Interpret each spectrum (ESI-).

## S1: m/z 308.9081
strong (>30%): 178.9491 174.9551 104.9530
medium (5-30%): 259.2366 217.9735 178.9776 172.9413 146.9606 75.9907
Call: Reads as inorganic or metal-containing ion. Retention 4.8 min. Collision energy 25.

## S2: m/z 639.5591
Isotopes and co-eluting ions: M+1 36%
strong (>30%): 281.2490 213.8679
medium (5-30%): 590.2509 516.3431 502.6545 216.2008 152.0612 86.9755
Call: Tentative composition C39H75O6-. Some main peaks are unassigned, so the spectrum may be mixed. Retention 4.5 min. Collision energy 25.

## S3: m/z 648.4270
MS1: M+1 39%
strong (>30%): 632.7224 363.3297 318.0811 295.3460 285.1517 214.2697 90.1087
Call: Tentative composition C33H63NO9P-. This scan alone may not settle the call. Retention 4.4 min. Collision energy 25.

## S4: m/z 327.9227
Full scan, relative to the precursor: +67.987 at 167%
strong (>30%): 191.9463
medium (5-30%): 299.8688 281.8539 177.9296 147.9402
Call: Reads as inorganic or metal-containing ion. Retention 4.7 min. Collision energy 25.

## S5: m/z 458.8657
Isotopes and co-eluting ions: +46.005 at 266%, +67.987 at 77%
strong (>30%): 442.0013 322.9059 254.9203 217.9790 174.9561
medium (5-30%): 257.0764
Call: Reads as inorganic or metal-containing ion. Retention 4.7 min. Collision energy 25.

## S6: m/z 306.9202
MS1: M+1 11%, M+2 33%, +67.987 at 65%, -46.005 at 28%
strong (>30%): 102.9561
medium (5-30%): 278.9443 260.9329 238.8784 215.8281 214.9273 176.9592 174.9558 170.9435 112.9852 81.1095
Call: Reads as inorganic or metal-containing ion. Retention 4.2 min. Collision energy 25.

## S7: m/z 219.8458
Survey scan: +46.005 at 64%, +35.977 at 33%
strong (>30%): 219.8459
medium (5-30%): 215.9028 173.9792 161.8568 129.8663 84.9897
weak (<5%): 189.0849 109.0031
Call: Reads as inorganic or metal-containing ion. Retention 4.7 min. Collision energy 25.

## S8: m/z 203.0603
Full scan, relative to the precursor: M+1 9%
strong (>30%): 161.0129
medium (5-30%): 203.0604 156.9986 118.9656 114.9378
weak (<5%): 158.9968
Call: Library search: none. Formula candidates: C7H12N2O3P- (61% of fragment height). Precursor loses C3H6 to 161.0129. Retention 4.6 min. Collision energy 25.

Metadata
Species: Homo sapiens
Acquired on: ABI Sciex 6600 TripleTOF
Preparation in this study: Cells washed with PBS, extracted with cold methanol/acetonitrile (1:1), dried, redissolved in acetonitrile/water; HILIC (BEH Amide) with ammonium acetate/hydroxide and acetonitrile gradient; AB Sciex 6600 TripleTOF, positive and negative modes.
Genotype: wild type
Material: Cultured cells
Strain: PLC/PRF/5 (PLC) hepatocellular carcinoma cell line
This injection: chromatography: HILIC; ACQUITY UPLC BEH Amide (100 x 2.1mm,1.7um)
Study: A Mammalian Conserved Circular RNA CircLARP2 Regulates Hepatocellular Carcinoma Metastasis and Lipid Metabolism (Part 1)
